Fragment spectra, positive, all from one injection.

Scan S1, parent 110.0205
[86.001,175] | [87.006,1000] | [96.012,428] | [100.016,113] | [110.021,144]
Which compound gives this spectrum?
Likely magnesium adduct ion: MgC2H4N3O+. A better scan would help confirm this. It comes off at 1.2 min.

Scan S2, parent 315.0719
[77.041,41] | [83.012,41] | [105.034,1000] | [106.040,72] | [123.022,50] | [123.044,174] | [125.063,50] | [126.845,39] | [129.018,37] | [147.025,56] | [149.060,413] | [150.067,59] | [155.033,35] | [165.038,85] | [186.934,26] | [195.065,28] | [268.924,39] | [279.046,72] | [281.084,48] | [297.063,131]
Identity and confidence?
[M+H]+ of C13H14O9; best candidate, uncertain: 2-benzoyloxy-3,4,5-trihydroxyhexanedioic acid, O=C(OC(C(=O)O)C(O)C(O)C(O)C(=O)O)c1ccccc1. It comes off at 1.2 min.
Peak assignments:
  83.012 C4H3O2+
  105.034 C7H5O+
  123.044 C7H7O2+
  149.060 C9H9O2+
  165.038 C5H9O6+
Ranked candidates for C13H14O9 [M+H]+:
  62% 2-benzoyloxy-3,4,5-trihydroxyhexanedioic acid, O=C(OC(C(=O)O)C(O)C(O)C(O)C(=O)O)c1ccccc1
  38% not listed

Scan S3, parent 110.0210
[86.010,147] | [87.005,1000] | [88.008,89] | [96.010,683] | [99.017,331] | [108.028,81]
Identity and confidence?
Likely magnesium adduct ion: MgC2H4N3O+. A better scan would help confirm this. It comes off at 1.3 min.

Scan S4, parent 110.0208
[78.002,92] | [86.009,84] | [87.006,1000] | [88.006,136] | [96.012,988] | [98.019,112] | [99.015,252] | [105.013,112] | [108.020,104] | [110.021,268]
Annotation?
Likely magnesium adduct ion: MgC2H4N3O+. A better scan would help confirm this. It comes off at 1.3 min.

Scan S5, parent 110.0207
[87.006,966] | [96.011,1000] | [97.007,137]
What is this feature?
Likely magnesium adduct ion: MgC2H4N3O+. A better scan would help confirm this. It comes off at 1.3 min.

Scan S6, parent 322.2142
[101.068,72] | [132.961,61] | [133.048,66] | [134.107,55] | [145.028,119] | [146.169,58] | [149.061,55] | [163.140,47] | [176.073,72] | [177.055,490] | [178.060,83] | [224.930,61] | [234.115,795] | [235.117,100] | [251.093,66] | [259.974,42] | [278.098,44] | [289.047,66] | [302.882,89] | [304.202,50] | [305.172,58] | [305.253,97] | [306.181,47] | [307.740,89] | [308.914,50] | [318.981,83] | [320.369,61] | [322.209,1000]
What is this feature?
C17H28N3O3+; most likely C17H27N3O3 as [M+H]+. No structure assigned. It comes off at 1.3 min.

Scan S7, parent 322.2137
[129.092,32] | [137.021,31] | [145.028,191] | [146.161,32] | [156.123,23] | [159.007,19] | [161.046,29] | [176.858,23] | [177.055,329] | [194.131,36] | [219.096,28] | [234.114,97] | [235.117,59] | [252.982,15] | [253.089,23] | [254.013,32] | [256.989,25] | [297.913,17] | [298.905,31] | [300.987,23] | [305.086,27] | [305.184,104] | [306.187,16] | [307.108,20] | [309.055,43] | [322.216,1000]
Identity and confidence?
Formula candidates: C17H28N3O3+, score 0.60. The first would be C17H27N3O3 as [M+H]+. Assuming C17H28N3O3+: fragment formulas: 305.184 C17H25N2O3+, 177.055 C10H9O3+, 145.028 C9H5O2+, 129.092 C7H13O2+. It comes off at 1.3 min.

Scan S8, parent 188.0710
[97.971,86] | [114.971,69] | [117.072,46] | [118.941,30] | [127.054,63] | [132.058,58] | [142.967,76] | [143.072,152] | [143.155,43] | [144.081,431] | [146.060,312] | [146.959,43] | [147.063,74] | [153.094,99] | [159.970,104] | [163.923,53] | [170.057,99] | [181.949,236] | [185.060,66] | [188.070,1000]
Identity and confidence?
The ion is C11H10NO2+. It comes off at 1.4 min.

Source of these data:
Organism: Citrus sinensis
Mass spectrometer: maXis 4G
Preparation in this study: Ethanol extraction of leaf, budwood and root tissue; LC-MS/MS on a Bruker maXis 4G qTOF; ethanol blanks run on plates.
Sample metadata: disease rating: 4; strain: Ruby Red scion; material: Budwood; setting: orchard grove; extract: ethanol; genotype: rootstock 897 (Cleo x Flying Dragon Trifoliate); health: Sick
Title: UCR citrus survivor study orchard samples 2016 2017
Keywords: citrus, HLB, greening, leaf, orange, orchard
